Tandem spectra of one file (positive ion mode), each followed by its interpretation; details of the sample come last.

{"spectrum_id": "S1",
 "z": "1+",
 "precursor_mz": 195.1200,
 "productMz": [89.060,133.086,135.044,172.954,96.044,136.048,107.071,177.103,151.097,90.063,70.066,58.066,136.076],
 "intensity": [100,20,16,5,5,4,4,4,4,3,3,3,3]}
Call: No annotation. Elutes at 0.6 min.

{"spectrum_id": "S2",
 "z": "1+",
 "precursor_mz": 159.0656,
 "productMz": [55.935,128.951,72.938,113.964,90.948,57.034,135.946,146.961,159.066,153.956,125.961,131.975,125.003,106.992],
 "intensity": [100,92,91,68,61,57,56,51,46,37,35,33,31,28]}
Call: Best ion formula, uncertain: C7H11O4+. This scan alone may not settle the call. Much of the strong signal is not assigned to this ion. Elutes at 0.6 min.

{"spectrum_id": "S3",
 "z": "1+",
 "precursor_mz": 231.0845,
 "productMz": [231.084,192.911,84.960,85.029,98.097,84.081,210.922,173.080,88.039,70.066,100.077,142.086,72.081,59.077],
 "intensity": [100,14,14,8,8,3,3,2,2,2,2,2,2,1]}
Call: Reads as inorganic or metal-containing ion. This scan alone may not settle the call. Elutes at 0.6 min.

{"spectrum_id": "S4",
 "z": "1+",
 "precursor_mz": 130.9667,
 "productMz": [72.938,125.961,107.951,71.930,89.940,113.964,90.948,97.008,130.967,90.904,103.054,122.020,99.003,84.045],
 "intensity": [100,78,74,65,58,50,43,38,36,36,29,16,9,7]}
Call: Probably not a sample metabolite as such: iron adduct ion, FeC2H5NO2+. Elutes at 0.6 min.

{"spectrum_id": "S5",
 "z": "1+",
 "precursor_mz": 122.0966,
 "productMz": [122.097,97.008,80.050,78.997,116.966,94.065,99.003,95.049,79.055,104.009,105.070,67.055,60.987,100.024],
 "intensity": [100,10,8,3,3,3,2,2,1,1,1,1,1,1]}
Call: Composition C8H12N+; not identified further. Elutes at 0.6 min.

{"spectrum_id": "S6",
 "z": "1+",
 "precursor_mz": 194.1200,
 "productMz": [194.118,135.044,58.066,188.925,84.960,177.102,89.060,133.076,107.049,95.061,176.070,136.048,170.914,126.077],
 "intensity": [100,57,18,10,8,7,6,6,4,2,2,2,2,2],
 "annotation": ["C11H16NO2+ precursor","C8H7O2+","C3H8N+","","","","","","C7H7O+","","","","",""]}
Call: C11H16NO2+; most likely C11H15NO2 as [M+H]+. No structure assigned. Elutes at 0.6 min.
Candidates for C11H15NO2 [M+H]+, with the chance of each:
Butyl 4-aminobenzoate, CCCCOC(=O)c1ccc(N)cc1: 29%
pentyl pyridine-4-carboxylate, CCCCCOC(=O)c1ccncc1: 7%
none of these: 64%

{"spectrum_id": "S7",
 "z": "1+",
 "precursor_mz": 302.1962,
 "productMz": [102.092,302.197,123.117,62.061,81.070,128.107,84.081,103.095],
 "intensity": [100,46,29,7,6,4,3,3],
 "annotation": ["C5H12NO+","C15H28NO5+ precursor","C9H15+","C2H8NO+","C6H9+","","",""]}
Call: [M+H]+ of C15H27NO5; best candidate, uncertain: CC1(C)CC(OC(=O)CCC(=O)O)CC(C)(C)N1CCO. Elutes at 0.6 min.
Candidates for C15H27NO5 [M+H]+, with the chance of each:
CC1(C)CC(OC(=O)CCC(=O)O)CC(C)(C)N1CCO: 66%
CC1(C)CC(O)CC(C)(C)N1CCOC(=O)CCC(=O)O: 5%
CCON1C(C)(C)CC(OC(=O)CCC(=O)O)CC1(C)C: 4%
CC(O)N1C(C)(C)CC(OC(=O)CCC(=O)O)CC1(C)C: 3%
none of these: 22%

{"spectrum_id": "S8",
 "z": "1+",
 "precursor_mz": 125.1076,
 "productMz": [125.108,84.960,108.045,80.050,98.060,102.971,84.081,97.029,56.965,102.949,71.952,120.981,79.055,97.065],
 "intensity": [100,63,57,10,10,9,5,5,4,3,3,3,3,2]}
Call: Composition C7H13N2+; not identified further. This scan alone may not settle the call. Much of the strong signal is not assigned to this ion. Elutes at 0.6 min.

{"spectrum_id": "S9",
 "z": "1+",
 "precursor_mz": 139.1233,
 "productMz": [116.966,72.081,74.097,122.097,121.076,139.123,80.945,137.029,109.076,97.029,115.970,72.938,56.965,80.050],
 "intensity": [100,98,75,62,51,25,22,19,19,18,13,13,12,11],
 "annotation": ["","C4H10N+","C4H12N+","C8H12N+","","C8H15N2+ precursor","","","C6H9N2+","","","","","C5H6N+"]}
Call: Composition C8H15N2+; not identified further. Elutes at 0.6 min.

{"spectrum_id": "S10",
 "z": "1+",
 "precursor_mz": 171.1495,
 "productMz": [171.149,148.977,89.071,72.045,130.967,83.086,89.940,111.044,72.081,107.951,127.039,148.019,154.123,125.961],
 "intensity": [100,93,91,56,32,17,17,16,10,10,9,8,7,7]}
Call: Best ion formula, uncertain: C9H19N2O+. Elutes at 0.7 min.

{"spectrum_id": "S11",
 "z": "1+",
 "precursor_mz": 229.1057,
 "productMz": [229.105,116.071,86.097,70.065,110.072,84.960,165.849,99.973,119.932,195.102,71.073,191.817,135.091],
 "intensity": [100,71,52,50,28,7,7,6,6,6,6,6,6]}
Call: Small ions: 110.072 C5H8N3+, 86.097 C5H12N+, 70.065 C4H8N+. Commonly read as 110.072 (histidine immonium), 86.097 (leucine or isoleucine immonium), 70.065 (proline immonium), though other structures fit. Elutes at 0.7 min.

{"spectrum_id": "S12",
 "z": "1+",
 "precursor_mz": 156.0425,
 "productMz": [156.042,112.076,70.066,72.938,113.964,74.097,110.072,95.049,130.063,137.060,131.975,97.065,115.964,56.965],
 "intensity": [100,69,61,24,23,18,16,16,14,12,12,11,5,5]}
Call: Best ion formula, uncertain: C3H11NO4P+. This spectrum alone may not be enough to confirm it. Much of the strong signal is not assigned to this ion. Elutes at 0.7 min.

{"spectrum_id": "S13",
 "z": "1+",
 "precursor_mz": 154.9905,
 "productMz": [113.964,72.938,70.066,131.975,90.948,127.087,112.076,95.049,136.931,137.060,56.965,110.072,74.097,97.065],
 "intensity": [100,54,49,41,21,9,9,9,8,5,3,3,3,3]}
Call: Probably not a sample metabolite as such: iron adduct ion, FeC4H7N2O+. Elutes at 0.8 min.

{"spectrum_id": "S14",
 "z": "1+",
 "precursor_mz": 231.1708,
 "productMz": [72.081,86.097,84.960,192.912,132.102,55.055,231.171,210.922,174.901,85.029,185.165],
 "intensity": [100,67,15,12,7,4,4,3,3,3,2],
 "annotation": ["C4H10N+","C5H12N+","","","C6H14NO2+","","C11H23N2O3+ precursor","","","",""]}
Call: C11H23N2O3+; most likely C11H22N2O3 as [M+H]+. No structure assigned. Class: Carboxylic acids and derivatives. Elutes at 0.8 min.
Candidates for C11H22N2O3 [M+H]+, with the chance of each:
Valylleucine, CC(C)CC(NC(=O)C(N)C(C)C)C(=O)O: 18%
ValylIsoleucine, CCC(C)C(NC(=O)C(N)C(C)C)C(=O)O: 8%
none of these: 74%

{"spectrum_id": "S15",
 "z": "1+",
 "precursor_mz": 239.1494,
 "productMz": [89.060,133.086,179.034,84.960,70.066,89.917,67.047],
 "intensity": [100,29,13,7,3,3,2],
 "annotation": ["C4H9O2+","C6H13O3+","","","","",""]}
Call: [M+H]+ of C10H22O6; best candidate, uncertain: pentaethylene glycol, OCCOCCOCCOCCOCCO. Elutes at 0.8 min.
Candidates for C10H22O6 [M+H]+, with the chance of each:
pentaethylene glycol, OCCOCCOCCOCCOCCO: 58%
none of these: 42%

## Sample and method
Source: Homo sapiens
Mass spectrometer: Q Exactive
Extract: 80% methanol
Time: 19:00 h
Material: saliva
Study: SEED - Saliva Dataset
Repository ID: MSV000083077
